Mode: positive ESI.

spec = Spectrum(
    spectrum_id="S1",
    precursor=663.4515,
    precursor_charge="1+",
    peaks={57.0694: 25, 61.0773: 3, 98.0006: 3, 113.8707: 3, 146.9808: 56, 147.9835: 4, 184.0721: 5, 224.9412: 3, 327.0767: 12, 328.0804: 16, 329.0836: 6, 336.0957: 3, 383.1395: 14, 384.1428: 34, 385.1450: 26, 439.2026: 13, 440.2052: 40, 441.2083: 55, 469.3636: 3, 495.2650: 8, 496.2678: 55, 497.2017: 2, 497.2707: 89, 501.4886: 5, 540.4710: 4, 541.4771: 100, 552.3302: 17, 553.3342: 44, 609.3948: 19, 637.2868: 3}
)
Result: Best ion formula, uncertain: C42H64O4P+. This scan alone may not settle the call. Much of the strong signal is not assigned to this ion. Observed at 16.2 min.

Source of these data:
Species: Homo sapiens
Mass spectrometer: Orbitrap Fusion Lumos
Preparation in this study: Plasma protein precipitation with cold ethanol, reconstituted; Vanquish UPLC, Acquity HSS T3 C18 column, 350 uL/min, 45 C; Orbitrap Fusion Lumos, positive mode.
Run details: method: C18 HSS T3, positive mode; material: plasma (NIST SRM 1950); extract: cold ethanol protein precipitation
Study: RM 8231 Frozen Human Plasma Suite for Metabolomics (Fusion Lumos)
